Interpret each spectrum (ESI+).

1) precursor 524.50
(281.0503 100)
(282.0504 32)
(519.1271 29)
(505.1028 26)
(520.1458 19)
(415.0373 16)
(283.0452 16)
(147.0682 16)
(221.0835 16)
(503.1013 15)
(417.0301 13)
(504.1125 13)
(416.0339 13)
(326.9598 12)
Likely siloxane background ion. Eluted at 1648 s.

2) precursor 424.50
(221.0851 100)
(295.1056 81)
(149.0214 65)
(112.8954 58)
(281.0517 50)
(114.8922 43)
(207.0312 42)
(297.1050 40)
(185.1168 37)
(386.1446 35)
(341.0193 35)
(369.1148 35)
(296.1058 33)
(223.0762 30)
Likely siloxane background ion. A better scan would help confirm this. Eluted at 1651 s.

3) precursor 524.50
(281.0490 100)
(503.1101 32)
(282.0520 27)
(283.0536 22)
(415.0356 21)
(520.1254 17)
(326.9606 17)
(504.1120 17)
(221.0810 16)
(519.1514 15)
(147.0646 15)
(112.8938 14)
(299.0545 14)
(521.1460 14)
Likely siloxane background ion. Eluted at 1649 s.

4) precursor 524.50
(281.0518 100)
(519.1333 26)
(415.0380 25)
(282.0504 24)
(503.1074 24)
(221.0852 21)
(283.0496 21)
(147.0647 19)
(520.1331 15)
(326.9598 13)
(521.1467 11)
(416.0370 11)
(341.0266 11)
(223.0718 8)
Likely siloxane background ion. Eluted at 1655 s.

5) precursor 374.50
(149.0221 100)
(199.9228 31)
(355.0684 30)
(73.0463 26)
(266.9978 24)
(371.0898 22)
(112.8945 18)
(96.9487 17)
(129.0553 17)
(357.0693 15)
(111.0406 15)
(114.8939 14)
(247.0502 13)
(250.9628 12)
Likely siloxane background ion. A better scan would help confirm this. Eluted at 1650 s.

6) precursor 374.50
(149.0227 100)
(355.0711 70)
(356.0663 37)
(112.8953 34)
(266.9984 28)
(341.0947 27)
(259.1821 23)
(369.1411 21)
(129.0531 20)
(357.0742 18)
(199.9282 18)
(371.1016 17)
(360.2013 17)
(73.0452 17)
Likely siloxane background ion. A better scan would help confirm this. Eluted at 1649 s.

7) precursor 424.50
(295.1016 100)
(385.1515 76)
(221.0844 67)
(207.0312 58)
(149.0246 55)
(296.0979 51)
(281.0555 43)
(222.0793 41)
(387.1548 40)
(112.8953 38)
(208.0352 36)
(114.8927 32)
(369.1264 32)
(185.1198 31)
Likely siloxane background ion. Eluted at 1648 s.

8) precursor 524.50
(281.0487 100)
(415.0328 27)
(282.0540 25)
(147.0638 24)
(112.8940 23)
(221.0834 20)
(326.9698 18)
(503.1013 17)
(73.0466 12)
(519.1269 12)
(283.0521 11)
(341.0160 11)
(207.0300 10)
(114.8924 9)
Likely siloxane background ion. Eluted at 1653 s.

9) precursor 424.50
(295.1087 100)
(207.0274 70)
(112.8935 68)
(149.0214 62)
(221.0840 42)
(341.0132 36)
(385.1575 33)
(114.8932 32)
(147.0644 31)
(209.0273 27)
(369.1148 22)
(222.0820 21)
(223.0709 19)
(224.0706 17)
Likely siloxane background ion. A better scan would help confirm this. Eluted at 1650 s.

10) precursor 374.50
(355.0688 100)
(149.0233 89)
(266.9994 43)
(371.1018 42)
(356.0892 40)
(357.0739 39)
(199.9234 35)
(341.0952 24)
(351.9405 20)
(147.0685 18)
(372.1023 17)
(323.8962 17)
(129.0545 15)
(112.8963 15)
Likely siloxane background ion. A better scan would help confirm this. Eluted at 1651 s.

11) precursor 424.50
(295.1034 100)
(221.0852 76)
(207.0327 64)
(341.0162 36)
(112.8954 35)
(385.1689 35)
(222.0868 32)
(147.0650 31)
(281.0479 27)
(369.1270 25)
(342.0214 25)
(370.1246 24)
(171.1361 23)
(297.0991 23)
Likely siloxane background ion. Eluted at 1654 s.

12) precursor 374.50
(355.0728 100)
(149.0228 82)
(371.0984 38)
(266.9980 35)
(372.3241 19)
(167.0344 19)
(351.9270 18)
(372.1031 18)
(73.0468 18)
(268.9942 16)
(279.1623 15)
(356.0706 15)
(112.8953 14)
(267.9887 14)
Likely siloxane background ion. A better scan would help confirm this. Eluted at 1649 s.

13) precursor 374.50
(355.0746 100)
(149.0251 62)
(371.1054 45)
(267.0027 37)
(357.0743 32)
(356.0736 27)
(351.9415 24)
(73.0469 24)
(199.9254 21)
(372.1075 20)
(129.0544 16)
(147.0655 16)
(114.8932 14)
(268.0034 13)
Likely siloxane background ion. Eluted at 1653 s.

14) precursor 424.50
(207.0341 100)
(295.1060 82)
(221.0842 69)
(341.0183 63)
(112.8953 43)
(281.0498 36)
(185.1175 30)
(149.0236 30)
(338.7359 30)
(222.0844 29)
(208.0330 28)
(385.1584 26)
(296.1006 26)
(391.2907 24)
Likely siloxane background ion. Eluted at 1653 s.

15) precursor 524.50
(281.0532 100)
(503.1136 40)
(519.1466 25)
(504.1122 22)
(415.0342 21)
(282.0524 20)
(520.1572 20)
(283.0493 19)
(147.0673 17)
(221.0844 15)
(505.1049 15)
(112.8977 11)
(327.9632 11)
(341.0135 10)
Likely siloxane background ion. Eluted at 1651 s.

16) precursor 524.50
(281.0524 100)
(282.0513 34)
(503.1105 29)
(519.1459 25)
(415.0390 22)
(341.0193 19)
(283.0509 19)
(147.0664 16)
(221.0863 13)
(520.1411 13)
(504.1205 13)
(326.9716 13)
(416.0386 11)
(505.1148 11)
Likely siloxane background ion. Eluted at 1651 s.

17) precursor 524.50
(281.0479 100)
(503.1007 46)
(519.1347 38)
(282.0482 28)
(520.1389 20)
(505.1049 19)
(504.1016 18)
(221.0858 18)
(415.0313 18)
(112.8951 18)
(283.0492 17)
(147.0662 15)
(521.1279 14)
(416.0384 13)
Likely siloxane background ion. Eluted at 1649 s.

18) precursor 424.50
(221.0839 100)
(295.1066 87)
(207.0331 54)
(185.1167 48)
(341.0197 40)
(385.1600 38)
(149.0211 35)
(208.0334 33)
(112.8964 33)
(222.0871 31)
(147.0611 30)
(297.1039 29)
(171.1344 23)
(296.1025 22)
Likely siloxane background ion. Eluted at 1655 s.

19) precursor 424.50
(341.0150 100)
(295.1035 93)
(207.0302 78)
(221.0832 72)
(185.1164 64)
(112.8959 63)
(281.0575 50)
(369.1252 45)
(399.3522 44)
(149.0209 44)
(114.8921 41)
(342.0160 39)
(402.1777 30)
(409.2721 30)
Likely siloxane background ion. A better scan would help confirm this. Eluted at 1649 s.

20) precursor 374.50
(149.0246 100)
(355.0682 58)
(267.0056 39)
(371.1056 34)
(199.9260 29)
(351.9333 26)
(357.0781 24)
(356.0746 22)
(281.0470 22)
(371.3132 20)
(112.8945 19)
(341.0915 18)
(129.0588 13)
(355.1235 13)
Likely siloxane background ion. A better scan would help confirm this. Eluted at 1653 s.

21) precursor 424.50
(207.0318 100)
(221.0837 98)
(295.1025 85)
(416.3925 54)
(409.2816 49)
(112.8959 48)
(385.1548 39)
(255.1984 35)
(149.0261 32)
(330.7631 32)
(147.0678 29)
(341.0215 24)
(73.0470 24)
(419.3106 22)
Likely siloxane background ion. A better scan would help confirm this. Eluted at 1653 s.

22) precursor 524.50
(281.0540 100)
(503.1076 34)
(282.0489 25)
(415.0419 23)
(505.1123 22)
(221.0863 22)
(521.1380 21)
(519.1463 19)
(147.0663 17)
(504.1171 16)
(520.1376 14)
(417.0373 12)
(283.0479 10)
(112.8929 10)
Likely siloxane background ion. Eluted at 1654 s.

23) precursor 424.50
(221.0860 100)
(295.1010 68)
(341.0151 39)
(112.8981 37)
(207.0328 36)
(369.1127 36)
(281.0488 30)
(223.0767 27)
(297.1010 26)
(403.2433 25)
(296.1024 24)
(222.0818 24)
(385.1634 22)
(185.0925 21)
Likely siloxane background ion. A better scan would help confirm this. Eluted at 1651 s.

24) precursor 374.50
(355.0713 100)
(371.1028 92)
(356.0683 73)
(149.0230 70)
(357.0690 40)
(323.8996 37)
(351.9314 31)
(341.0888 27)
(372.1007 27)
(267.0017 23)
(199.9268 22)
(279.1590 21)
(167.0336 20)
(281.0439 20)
Likely siloxane background ion. A better scan would help confirm this. Eluted at 1655 s.

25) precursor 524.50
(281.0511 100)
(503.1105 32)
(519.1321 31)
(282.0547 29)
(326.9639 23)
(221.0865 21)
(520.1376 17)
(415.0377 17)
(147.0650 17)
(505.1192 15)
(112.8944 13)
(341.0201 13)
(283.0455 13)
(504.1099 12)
Likely siloxane background ion. Eluted at 1647 s.

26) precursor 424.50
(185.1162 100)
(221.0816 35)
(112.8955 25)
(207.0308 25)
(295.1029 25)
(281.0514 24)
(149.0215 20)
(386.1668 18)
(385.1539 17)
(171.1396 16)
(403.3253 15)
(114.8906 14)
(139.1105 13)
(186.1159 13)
Likely siloxane background ion. A better scan would help confirm this. Eluted at 1652 s.

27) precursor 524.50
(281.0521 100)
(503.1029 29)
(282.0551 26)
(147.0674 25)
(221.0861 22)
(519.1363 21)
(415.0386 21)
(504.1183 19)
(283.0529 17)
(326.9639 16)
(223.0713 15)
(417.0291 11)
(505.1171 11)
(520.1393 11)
Likely siloxane background ion. Eluted at 1650 s.

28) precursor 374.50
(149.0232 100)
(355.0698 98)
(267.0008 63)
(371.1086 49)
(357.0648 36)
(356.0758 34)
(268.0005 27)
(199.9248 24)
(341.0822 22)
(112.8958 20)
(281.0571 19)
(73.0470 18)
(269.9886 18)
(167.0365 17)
Likely siloxane background ion. Eluted at 1652 s.

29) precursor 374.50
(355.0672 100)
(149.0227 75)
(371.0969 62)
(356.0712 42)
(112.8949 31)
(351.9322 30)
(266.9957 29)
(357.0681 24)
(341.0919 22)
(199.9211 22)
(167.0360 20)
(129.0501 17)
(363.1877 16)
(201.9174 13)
Likely siloxane background ion. A better scan would help confirm this. Eluted at 1648 s.

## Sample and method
Organism: Homo sapiens
Acquired on: TripleTOF 5600+
Study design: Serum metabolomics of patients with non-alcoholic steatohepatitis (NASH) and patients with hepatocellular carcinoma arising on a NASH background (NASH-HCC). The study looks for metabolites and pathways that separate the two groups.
Clinical group: NASH without carcinoma
Material: serum
Method: SWATH positive mode
Title: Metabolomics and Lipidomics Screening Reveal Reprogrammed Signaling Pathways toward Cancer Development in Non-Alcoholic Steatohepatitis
Keywords: NASH, HCC, Cancer, Metabolomics
